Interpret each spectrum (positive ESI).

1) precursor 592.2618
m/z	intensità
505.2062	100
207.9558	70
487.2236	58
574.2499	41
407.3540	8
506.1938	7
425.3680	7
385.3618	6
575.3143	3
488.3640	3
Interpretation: Composition C28H44NNaO9P+; not identified further. A better scan would help confirm this. Eluted at 699 s.

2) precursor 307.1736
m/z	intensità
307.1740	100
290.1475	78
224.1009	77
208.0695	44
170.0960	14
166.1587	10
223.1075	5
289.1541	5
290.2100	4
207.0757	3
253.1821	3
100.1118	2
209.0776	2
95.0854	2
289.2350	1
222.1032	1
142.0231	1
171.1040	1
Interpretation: Mass differences fit NH3 to 290.1475. Tentative formulas, best first: C13H24N4NaO3+ (score 0.23, explains 78%). Eluted at 700 s.

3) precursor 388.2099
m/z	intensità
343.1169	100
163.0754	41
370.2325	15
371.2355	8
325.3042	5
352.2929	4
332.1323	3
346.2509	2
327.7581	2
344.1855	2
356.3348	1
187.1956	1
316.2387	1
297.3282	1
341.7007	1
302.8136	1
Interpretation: Tentative composition C22H30NO5+. A better scan would help confirm this. Some main peaks are unassigned, so the spectrum may be mixed. Eluted at 704 s.

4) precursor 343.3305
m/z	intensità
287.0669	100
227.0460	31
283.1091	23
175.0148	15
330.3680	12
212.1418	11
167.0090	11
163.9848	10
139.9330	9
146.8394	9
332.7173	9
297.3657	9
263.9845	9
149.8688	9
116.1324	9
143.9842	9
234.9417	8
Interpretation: Tentative composition C20H43N2O2+. A better scan would help confirm this. Eluted at 709 s.

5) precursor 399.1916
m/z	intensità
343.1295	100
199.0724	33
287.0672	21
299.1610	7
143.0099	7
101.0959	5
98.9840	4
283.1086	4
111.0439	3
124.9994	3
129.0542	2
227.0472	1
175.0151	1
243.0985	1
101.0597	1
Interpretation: Mass differences fit C4H8 to 343.1295. Tentative formulas, best first: C20H32O6P+ (score 0.49, explains 100%). Eluted at 709 s.

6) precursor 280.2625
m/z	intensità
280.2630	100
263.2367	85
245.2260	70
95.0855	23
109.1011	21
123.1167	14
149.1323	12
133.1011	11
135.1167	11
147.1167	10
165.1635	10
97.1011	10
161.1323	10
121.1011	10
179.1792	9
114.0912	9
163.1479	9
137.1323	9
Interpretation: Ion C18H34NO+, likely [M+H]+ of C18H33NO; structure open. Likely class: Fatty Acyls. Confidence 0.88. Eluted at 716 s.
Peak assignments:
  95.0855 C7H11+
  97.1011 C7H13+
  109.1011 C8H13+
  114.0912 C6H12NO+
  121.1011 C9H13+
  123.1167 C9H15+
  133.1011 C10H13+
  135.1167 C10H15+
  137.1323 C10H17+
  147.1167 C11H15+
  149.1323 C11H17+
  163.1479 C12H19+
  165.1635 C12H21+
  179.1792 C13H23+
  245.2260 C18H29+ (H2O + NH3 lost)
  263.2367 C18H31O+ (NH3 lost)
  280.2630 C18H34NO+ precursor

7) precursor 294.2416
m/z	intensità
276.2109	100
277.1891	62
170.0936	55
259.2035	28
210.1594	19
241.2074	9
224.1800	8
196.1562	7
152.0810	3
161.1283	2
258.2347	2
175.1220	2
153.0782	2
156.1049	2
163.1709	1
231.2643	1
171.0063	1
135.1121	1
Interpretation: Composition C18H32NO2+; not identified further. A better scan would help confirm this. Eluted at 717 s.

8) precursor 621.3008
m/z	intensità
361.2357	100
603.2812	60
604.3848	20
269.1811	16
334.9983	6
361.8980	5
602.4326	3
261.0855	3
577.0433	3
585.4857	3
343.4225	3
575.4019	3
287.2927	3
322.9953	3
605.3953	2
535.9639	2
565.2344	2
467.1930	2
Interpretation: A weak lead: LPI 20:4, C29H49O12P, [M+H]+. A better scan would help confirm this. Confidence 0.68. Eluted at 721 s.
Peak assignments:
  361.2357 C22H33O4+

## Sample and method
Organism or sample type: Mus musculus
Acquired on: LTQ Orbitrap Velos
Preparation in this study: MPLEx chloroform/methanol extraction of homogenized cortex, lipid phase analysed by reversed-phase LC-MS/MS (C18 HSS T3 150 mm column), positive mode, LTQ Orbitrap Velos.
Treatment: West Nile virus E218A mutant
Extract: MPLEx chloroform/methanol, lipid phase
Time: 2 days
Material: brain cortex
Strain: C57BL/6J
Method: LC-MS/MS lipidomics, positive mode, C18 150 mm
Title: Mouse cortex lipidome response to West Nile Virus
Keywords: omics, lipidomics, WNV
MassIVE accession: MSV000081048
